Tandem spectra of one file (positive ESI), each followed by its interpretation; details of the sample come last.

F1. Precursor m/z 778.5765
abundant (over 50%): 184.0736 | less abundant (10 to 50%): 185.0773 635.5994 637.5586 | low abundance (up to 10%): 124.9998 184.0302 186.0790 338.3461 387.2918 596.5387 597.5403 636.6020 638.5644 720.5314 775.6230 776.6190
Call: Ion formula probably C45H81NO7P+. A better scan would help confirm this. Retention 584 s.

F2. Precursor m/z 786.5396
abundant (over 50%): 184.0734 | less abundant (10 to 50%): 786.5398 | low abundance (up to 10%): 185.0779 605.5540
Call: Ion formula probably C46H77NO7P+. A better scan would help confirm this. Retention 605 s.

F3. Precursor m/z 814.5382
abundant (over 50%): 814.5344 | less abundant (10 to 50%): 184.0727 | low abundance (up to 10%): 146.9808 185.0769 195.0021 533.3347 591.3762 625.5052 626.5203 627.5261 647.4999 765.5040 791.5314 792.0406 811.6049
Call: The ion is C47H77NO8P+. Class: Glycerophospholipids. A better scan would help confirm this. Retention 635 s.

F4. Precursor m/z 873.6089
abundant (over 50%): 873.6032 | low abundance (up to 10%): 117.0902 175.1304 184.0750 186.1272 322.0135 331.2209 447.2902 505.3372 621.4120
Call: Main product ions: 505.3372 C25H50N2O6P+, 331.2209 C16H31N2O5+, 186.1272 C13H16N+. Ion formula probably C50H86N2O8P+. Retention 642 s.

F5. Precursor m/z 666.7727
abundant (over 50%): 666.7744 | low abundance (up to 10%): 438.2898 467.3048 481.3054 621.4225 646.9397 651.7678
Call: Reads as inorganic or metal-containing ion. A better scan would help confirm this. Retention 699 s.

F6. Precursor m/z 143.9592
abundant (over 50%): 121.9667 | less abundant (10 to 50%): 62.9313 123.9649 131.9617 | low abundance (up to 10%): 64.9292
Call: Reads as inorganic or metal-containing ion. Retention 699 s.

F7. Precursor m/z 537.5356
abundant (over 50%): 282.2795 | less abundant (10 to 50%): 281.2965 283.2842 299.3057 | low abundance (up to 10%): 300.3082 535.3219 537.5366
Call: Tentatively N-[2-(hexadecanoylamino)ethyl]hexadecanamide, CCCCCCCCCCCCCCCC(=O)NCCNC(=O)CCCCCCCCCCCCCCC or a related isomer (C34H68N2O2, [M+H]+). Class: Fatty Acyls. Retention 717 s.
Structure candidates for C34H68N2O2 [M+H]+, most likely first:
- N-[2-(hexadecanoylamino)ethyl]hexadecanamide, CCCCCCCCCCCCCCCC(=O)NCCNC(=O)CCCCCCCCCCCCCCC (68%)
- not listed (32%)

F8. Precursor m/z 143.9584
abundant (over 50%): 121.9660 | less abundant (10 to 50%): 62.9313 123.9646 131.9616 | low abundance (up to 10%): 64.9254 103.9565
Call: Reads as inorganic or metal-containing ion. Retention 727 s.

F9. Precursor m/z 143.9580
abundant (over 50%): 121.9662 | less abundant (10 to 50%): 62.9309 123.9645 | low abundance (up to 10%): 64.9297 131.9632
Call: Reads as inorganic or metal-containing ion. Retention 729 s.

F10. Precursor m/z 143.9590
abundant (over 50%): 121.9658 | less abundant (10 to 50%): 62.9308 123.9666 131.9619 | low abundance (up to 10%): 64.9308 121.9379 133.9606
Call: Reads as inorganic or metal-containing ion. Retention 730 s.

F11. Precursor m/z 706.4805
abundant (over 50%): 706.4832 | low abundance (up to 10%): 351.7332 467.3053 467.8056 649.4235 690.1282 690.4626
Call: Ion formula probably C40H69NO7P+. A better scan would help confirm this. Retention 738 s.

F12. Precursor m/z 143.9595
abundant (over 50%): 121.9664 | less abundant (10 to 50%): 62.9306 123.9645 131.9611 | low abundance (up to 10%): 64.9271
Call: Reads as inorganic or metal-containing ion. Retention 762 s.

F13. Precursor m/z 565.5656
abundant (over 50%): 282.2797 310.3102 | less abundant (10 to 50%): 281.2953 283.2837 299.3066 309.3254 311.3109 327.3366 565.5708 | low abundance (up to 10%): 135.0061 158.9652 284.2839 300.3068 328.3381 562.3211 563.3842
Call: Tentatively N-[2-(hexadecanoylamino)ethyl]octadecanamide, CCCCCCCCCCCCCCCCCC(=O)NCCNC(=O)CCCCCCCCCCCCCCC or a related isomer (C36H72N2O2, [M+H]+). Class: Fatty Acyls. Retention 784 s.
Structure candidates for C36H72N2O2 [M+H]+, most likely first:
- N-[2-(hexadecanoylamino)ethyl]octadecanamide, CCCCCCCCCCCCCCCCCC(=O)NCCNC(=O)CCCCCCCCCCCCCCC (55%)
- not listed (45%)

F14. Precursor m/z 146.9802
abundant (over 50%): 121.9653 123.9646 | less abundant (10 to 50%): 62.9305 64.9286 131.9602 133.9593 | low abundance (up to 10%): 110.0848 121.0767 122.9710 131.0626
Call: Reads as inorganic or metal-containing ion. Retention 786 s.

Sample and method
Source given for the study: food metagenome
Mass spectrometer: maXis
Study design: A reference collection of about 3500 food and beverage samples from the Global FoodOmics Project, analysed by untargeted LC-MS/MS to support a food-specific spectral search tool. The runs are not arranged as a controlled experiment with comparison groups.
Material: food and beverage
Extract: ethanol
Method: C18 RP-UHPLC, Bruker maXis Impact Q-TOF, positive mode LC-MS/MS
Project: Global Foodomics dataset 3500
Tags: food
